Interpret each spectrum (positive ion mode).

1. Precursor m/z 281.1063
81.0450|9 = C4H5N2+ / 82.0520|12 / 122.0718|10 = C6H8N3+ / 123.0794|100 = C6H9N3+• / 281.1067|60 = C12H17N4O2S+ (precursor)
Assignment: Tentatively Cc1ncc(Cn2c(C)c(CCO)sc2=O)c(N)n1 (C12H16N4O2S, [M+H]+). Estimated probability 0.66. Retention 1.3 min.
Structure candidates for C12H16N4O2S [M+H]+, most likely first: Cc1ncc(Cn2c(C)c(CCO)sc2=O)c(N)n1 (0.66); not listed (0.34)

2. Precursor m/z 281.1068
81.0442|6 = C4H5N2+ / 82.0524|12 / 122.0719|14 = C6H8N3+ / 123.0797|100 = C6H9N3+• / 124.0811|3 / 165.0781|2 / 281.1067|69 = C12H17N4O2S+ (precursor)
Assignment: Tentatively Cc1ncc(Cn2c(C)c(CCO)sc2=O)c(N)n1 (C12H16N4O2S, [M+H]+). Estimated probability 0.66. Retention 1.3 min.
Structure candidates for C12H16N4O2S [M+H]+, most likely first: Cc1ncc(Cn2c(C)c(CCO)sc2=O)c(N)n1 (0.66); not listed (0.34)

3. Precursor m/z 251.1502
54.0351|3 / 55.0423|2 / 81.0450|53 = C4H5N2+ / 82.0507|4 / 102.0922|4 = C5H12NO+ / 110.0711|3 = C5H8N3+ / 122.0722|35 = C6H8N3+ / 123.0798|34 = C6H9N3+• / 124.0872|13 = C6H10N3+ / 206.1287|2 / 223.1554|74 = C11H19N4O+ / 224.1591|4 / 251.1503|100 = C12H19N4O2+ (precursor)
Assignment: C12H19N4O2+; most likely C12H18N4O2 as [M+H]+. No structure assigned. Class: Diazines. Estimated probability 0.75. Retention 1.3 min.
Structure candidates for C12H18N4O2 [M+H]+, most likely first: CC(=CCCO)N(C=O)Cc1cnc(C)nc1N (0.19); CCC(=O)C(C)N(C=O)Cc1cnc(C)nc1N (in silico) (0.09); not listed (0.72)

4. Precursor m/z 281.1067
81.0454|8 = C4H5N2+ / 82.0531|9 / 122.0721|20 = C6H8N3+ / 123.0795|100 = C6H9N3+• / 124.0823|4 / 165.0775|5 = C7H9N4O+ / 281.1073|81 = C12H17N4O2S+ (precursor)
Assignment: Tentatively Cc1ncc(Cn2c(C)c(CCO)sc2=O)c(N)n1 (C12H16N4O2S, [M+H]+). Estimated probability 0.66. Retention 1.3 min.
Structure candidates for C12H16N4O2S [M+H]+, most likely first: Cc1ncc(Cn2c(C)c(CCO)sc2=O)c(N)n1 (0.66); not listed (0.34)

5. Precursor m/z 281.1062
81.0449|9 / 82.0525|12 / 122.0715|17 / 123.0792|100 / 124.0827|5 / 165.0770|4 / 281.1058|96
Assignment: Fragments with one fitting formula: 122.0715 C6H8N3+, 81.0449 C4H5N2+. Ranked ion formulas (unconfirmed): C12H17N4O2S+ 0.19. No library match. Retention 1.3 min.

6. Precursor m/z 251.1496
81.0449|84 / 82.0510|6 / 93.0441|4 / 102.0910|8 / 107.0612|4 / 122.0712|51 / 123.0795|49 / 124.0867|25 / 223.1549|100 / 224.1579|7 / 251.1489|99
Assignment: Precursor loses CO to 223.1549. Fragments with one fitting formula: 124.0867 C6H10N3+, 122.0712 C6H8N3+, 81.0449 C4H5N2+. No formula scored well. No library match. Retention 1.3 min.

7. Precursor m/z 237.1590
92.0484|12 / 100.1125|58 = C6H14N+ / 110.0609|6 = C6H8NO+ / 120.0450|100 = C7H6NO+ / 160.0756|7 = C10H10NO+ / 164.0714|23 = C9H10NO2+ / 179.1248|5
Assignment: [M+H]+ of C13H20N2O2, probably Procaine, CCN(CC)CCOC(=O)c1ccc(N)cc1. Estimated probability 0.88. Retention 1.3 min.
Structure candidates for C13H20N2O2 [M+H]+, most likely first: Procaine, CCN(CC)CCOC(=O)c1ccc(N)cc1 (0.88); Metabutethamine, CC(C)CNCCOC(=O)c1cccc(N)c1 (0.04); not listed (0.08)

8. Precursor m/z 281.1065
81.0451|6 = C4H5N2+ / 82.0529|10 / 122.0718|16 = C6H8N3+ / 123.0793|100 = C6H9N3+• / 124.0826|5 / 165.0775|4 = C7H9N4O+ / 281.1064|91 = C12H17N4O2S+ (precursor)
Assignment: Tentatively Cc1ncc(Cn2c(C)c(CCO)sc2=O)c(N)n1 (C12H16N4O2S, [M+H]+). Estimated probability 0.66. Retention 1.3 min.
Structure candidates for C12H16N4O2S [M+H]+, most likely first: Cc1ncc(Cn2c(C)c(CCO)sc2=O)c(N)n1 (0.66); not listed (0.34)

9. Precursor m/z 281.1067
81.0450|8 = C4H5N2+ / 82.0529|9 / 122.0718|18 = C6H8N3+ / 123.0794|99 = C6H9N3+• / 124.0825|4 / 165.0774|4 / 281.1066|100 = C12H17N4O2S+ (precursor)
Assignment: Tentatively Cc1ncc(Cn2c(C)c(CCO)sc2=O)c(N)n1 (C12H16N4O2S, [M+H]+). Estimated probability 0.66. Retention 1.3 min.
Structure candidates for C12H16N4O2S [M+H]+, most likely first: Cc1ncc(Cn2c(C)c(CCO)sc2=O)c(N)n1 (0.66); not listed (0.34)

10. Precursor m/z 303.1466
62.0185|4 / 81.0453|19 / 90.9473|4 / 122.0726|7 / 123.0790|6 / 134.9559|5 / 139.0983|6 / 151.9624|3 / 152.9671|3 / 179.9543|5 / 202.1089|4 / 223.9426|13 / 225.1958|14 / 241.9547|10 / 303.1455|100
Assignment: Fragments with one fitting formula: 139.0983 C6H11N4+, 81.0453 C4H5N2+. No formula scored well. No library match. Retention 1.3 min.

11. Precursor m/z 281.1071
81.0450|8 = C4H5N2+ / 82.0527|11 / 122.0717|16 = C6H8N3+ / 123.0793|100 = C6H9N3+• / 124.0826|6 / 165.0779|5 = C7H9N4O+ / 281.1067|93 = C12H17N4O2S+ (precursor)
Assignment: Tentatively Cc1ncc(Cn2c(C)c(CCO)sc2=O)c(N)n1 (C12H16N4O2S, [M+H]+). Estimated probability 0.66. Retention 1.3 min.
Structure candidates for C12H16N4O2S [M+H]+, most likely first: Cc1ncc(Cn2c(C)c(CCO)sc2=O)c(N)n1 (0.66); not listed (0.34)

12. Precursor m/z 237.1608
92.0493|12 = C6H6N+ / 100.1123|82 = C6H14N+ / 101.1174|6 / 110.0620|5 / 120.0453|100 = C7H6NO+ / 130.0666|8 = C9H8N+ / 160.0753|6 / 164.0711|25 = C9H10NO2+
Assignment: [M+H]+ of C13H20N2O2, probably Procaine, CCN(CC)CCOC(=O)c1ccc(N)cc1. Estimated probability 0.89. Retention 1.3 min.
Structure candidates for C13H20N2O2 [M+H]+, most likely first: Procaine, CCN(CC)CCOC(=O)c1ccc(N)cc1 (0.89); Metabutethamine, CC(C)CNCCOC(=O)c1cccc(N)c1 (0.04); not listed (0.07)

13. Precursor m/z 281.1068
81.0448|7 = C4H5N2+ / 82.0524|9 / 122.0715|18 = C6H8N3+ / 123.0793|100 = C6H9N3+• / 124.0819|4 / 165.0769|3 / 281.1067|91 = C12H17N4O2S+ (precursor)
Assignment: Tentatively Cc1ncc(Cn2c(C)c(CCO)sc2=O)c(N)n1 (C12H16N4O2S, [M+H]+). Estimated probability 0.66. Retention 1.4 min.
Structure candidates for C12H16N4O2S [M+H]+, most likely first: Cc1ncc(Cn2c(C)c(CCO)sc2=O)c(N)n1 (0.66); not listed (0.34)

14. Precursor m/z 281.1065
81.0453|6 = C4H5N2+ / 82.0526|10 / 122.0716|16 = C6H8N3+ / 123.0795|100 = C6H9N3+• / 124.0820|5 / 165.0773|4 / 281.1064|92 = C12H17N4O2S+ (precursor)
Assignment: Tentatively Cc1ncc(Cn2c(C)c(CCO)sc2=O)c(N)n1 (C12H16N4O2S, [M+H]+). Estimated probability 0.66. Retention 1.4 min.
Structure candidates for C12H16N4O2S [M+H]+, most likely first: Cc1ncc(Cn2c(C)c(CCO)sc2=O)c(N)n1 (0.66); not listed (0.34)

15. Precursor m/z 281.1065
81.0446|7 = C4H5N2+ / 82.0532|11 / 122.0718|17 = C6H8N3+ / 123.0795|100 = C6H9N3+• / 124.0829|5 / 165.0777|5 = C7H9N4O+ / 281.1063|97 = C12H17N4O2S+ (precursor)
Assignment: Tentatively Cc1ncc(Cn2c(C)c(CCO)sc2=O)c(N)n1 (C12H16N4O2S, [M+H]+). Estimated probability 0.66. Retention 1.4 min.
Structure candidates for C12H16N4O2S [M+H]+, most likely first: Cc1ncc(Cn2c(C)c(CCO)sc2=O)c(N)n1 (0.66); not listed (0.34)

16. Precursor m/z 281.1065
55.0417|2 / 81.0449|9 = C4H5N2+ / 82.0528|10 / 122.0720|17 = C6H8N3+ / 123.0792|97 = C6H9N3+• / 124.0838|5 / 165.0782|3 / 281.1063|100 = C12H17N4O2S+ (precursor)
Assignment: Tentatively Cc1ncc(Cn2c(C)c(CCO)sc2=O)c(N)n1 (C12H16N4O2S, [M+H]+). Estimated probability 0.66. Retention 1.4 min.
Structure candidates for C12H16N4O2S [M+H]+, most likely first: Cc1ncc(Cn2c(C)c(CCO)sc2=O)c(N)n1 (0.66); not listed (0.34)

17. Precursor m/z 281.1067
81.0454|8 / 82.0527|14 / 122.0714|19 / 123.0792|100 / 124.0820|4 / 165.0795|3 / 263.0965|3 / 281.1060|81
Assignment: Ranked ion formulas (unconfirmed): C12H17N4O2S+ 0.59. Top candidate: [M+H]+ of C12H16N4O2S. Under C12H17N4O2S+: assigned ions: 122.0714 C6H8N3+, 81.0454 C4H5N2+. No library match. Retention 1.4 min.

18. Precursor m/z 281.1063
81.0451|12 = C4H5N2+ / 82.0533|6 / 122.0716|23 = C6H8N3+ / 123.0794|100 = C6H9N3+• / 124.0841|6 / 130.0585|3 / 165.0771|5 = C7H9N4O+ / 281.1071|65 = C12H17N4O2S+ (precursor)
Assignment: Tentatively Cc1ncc(Cn2c(C)c(CCO)sc2=O)c(N)n1 (C12H16N4O2S, [M+H]+). Estimated probability 0.66. Retention 1.4 min.
Structure candidates for C12H16N4O2S [M+H]+, most likely first: Cc1ncc(Cn2c(C)c(CCO)sc2=O)c(N)n1 (0.66); not listed (0.34)

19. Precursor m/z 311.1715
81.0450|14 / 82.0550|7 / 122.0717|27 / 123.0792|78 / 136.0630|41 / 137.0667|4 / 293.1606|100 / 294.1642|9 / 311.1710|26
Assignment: Ranked ion formulas (unconfirmed): C14H23N4O4+ 0.88. Top candidate: [M+H]+ of C14H22N4O4. Under C14H23N4O4+: peaks explained: 293.1606 C14H21N4O3+, 122.0717 C6H8N3+, 81.0450 C4H5N2+. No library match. Retention 1.4 min.

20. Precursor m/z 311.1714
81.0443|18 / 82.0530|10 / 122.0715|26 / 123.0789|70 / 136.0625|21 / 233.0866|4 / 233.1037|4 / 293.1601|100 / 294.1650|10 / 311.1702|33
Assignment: Fragments with one fitting formula: 122.0715 C6H8N3+, 81.0443 C4H5N2+. No formula scored well. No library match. Retention 1.4 min.

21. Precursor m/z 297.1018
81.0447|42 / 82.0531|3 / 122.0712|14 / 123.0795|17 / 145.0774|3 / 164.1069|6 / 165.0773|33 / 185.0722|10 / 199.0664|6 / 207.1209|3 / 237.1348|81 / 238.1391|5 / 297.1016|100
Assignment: Ranked ion formulas (unconfirmed): C12H17N4O3S+ 0.63. Top candidate: [M+H]+ of C12H16N4O3S. Under C12H17N4O3S+: fragment formulas: 237.1348 C11H17N4O2+, 199.0664 C7H11N4OS+, 185.0722 C11H9N2O+, 165.0773 C7H9N4O+, 164.1069 C10H14NO+, 122.0712 C6H8N3+, 81.0447 C4H5N2+. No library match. Retention 1.5 min.

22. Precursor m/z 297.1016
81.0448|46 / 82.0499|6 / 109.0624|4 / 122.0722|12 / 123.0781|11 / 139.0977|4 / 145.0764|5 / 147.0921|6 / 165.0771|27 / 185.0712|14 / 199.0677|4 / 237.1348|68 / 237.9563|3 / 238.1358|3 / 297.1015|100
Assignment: Ranked ion formulas (unconfirmed): C12H17N4O3S+ 0.59. Top candidate: [M+H]+ of C12H16N4O3S. Under C12H17N4O3S+: main product ions: 237.1348 C11H17N4O2+, 165.0771 C7H9N4O+, 147.0921 C9H11N2+, 145.0764 C9H9N2+, 139.0977 C6H11N4+, 122.0722 C6H8N3+, 81.0448 C4H5N2+. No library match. Retention 1.5 min.

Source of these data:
Source: Streptomyces sp. BRA-346
Instrument: ESI-qQTOF Impact II
Sample: treatment: ampicillin; dose: 100 ug/ml; medium: A1 medium
Data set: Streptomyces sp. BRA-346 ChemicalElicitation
